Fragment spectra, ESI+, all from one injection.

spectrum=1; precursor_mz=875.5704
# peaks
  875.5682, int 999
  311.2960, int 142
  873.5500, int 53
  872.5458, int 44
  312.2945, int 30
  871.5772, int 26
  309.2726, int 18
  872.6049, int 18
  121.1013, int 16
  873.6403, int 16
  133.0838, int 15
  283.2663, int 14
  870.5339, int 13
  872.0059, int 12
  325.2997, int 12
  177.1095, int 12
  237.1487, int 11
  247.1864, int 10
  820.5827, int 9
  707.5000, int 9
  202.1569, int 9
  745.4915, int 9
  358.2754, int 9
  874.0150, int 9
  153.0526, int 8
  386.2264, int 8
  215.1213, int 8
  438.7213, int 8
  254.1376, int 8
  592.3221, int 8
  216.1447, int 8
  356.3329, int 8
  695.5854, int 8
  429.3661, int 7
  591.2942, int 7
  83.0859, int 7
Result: Small ions: 121.1013 C9H13+, 83.0859 C6H11+. Formula: undetermined. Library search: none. RT = 466 s

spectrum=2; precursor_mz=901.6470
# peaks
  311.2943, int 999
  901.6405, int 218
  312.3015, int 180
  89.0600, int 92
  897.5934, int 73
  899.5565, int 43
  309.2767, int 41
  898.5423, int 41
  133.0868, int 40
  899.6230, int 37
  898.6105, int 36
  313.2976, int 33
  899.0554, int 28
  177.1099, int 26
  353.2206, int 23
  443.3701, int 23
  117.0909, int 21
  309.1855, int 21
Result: Best ion formula, uncertain: C46H93O16+. Estimated probability 0.62. RT = 468 s.
Structure candidates for C46H92O16 [M+H]+, most likely first: CCCCCCCCCCCCCCCCCC(=O)OCCOCCOCCOCCOCCOCCOCCOCCOCCOCCOCCOCCOCCOCCO (0.49) | something else (0.51)
Assigned peaks: 901.6405 precursor | 311.2943 C20H39O2+ | 89.0600 C4H9O2+

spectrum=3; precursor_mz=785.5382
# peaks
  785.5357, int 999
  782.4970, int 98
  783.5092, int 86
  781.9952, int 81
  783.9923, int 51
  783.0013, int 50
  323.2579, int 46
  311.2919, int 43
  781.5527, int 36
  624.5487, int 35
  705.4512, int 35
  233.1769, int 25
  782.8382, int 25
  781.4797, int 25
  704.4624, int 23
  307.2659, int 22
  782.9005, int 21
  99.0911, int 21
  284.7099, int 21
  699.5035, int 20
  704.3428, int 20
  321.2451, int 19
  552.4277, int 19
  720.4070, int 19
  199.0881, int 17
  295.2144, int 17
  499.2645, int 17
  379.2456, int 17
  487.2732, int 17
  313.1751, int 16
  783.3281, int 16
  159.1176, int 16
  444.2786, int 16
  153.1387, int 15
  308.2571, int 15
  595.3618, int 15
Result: Small ions: 159.1176 C12H15+, 153.1387 C9H17N2+, 99.0911 C5H11N2+. Formula: undetermined. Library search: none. RT = 495 s

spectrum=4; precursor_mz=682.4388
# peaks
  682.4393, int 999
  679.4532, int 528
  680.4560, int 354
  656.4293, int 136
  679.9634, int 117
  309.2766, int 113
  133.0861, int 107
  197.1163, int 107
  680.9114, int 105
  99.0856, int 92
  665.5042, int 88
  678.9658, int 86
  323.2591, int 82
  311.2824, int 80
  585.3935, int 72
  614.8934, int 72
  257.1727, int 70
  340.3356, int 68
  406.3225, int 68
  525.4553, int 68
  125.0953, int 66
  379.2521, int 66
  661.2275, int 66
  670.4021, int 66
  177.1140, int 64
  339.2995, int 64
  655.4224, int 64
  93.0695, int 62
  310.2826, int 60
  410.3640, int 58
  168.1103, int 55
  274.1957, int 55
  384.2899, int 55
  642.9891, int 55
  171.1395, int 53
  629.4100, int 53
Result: Small ions: 133.0861 C6H13O3+, 93.0695 C7H9+. Often a marker: 133.0861 (polyethylene glycol unit); isomers are possible. Formula: undetermined. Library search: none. RT = 497 s

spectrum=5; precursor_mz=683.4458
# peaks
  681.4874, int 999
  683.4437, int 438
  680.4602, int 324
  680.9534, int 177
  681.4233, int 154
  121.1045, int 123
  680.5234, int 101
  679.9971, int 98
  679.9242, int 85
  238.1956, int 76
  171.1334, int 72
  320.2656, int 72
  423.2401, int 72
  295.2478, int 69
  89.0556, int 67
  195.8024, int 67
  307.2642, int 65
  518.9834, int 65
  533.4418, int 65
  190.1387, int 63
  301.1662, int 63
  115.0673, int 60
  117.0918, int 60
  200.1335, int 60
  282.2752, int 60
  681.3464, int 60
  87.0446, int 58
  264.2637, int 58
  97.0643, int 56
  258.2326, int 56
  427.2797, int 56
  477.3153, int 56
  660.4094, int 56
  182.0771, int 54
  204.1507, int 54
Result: Small ions: 117.0918 C6H13O2+, 87.0446 C4H7O2+. Formula: undetermined. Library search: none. RT = 520 s

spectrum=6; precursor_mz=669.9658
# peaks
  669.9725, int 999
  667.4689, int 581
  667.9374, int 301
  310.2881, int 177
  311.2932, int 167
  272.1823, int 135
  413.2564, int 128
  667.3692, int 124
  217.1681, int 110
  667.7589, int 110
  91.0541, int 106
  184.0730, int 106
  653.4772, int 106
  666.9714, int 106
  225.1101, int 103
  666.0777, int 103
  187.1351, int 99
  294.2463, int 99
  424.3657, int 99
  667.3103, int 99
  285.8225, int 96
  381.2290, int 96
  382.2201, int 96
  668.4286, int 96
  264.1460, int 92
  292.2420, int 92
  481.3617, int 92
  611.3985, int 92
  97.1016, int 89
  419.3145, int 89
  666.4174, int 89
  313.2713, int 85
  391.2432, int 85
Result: Small ions: 97.1016 C7H13+, 91.0541 C7H7+. Often a marker: 91.0541 (benzyl or tropylium); isomers are possible. Formula: undetermined. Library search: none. RT = 524 s

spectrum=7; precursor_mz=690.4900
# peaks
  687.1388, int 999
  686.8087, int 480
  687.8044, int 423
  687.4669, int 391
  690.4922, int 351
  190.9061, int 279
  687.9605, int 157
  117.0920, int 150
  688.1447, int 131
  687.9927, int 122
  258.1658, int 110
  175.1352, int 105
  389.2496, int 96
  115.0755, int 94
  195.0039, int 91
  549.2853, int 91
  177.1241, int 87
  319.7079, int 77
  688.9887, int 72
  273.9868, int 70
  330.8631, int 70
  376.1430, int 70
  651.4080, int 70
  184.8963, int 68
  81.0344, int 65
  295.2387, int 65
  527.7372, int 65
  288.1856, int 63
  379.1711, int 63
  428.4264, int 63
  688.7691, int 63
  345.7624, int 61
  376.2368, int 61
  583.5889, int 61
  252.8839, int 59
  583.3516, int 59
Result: Small ions: 115.0755 C6H11O2+, 81.0344 C5H5O+. Formula: undetermined. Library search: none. RT = 595 s

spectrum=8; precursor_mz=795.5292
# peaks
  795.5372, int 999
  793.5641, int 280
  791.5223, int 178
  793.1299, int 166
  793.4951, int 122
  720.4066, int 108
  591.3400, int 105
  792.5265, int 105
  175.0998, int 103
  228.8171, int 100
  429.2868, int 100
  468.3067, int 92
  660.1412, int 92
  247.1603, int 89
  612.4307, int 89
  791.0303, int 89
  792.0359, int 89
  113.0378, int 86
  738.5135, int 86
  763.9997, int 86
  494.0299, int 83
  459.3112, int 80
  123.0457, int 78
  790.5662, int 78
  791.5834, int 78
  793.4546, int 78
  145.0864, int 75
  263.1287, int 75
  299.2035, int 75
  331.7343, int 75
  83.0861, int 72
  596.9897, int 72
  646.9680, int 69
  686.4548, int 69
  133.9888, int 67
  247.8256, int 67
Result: Small ions: 145.0864 C7H13O3+, 83.0861 C6H11+. Formula: undetermined. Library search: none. RT = 601 s

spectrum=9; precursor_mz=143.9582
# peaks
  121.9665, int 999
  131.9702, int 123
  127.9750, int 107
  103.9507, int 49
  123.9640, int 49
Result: Likely inorganic or metal-containing ion. Estimated probability 0.65. RT = 630 s
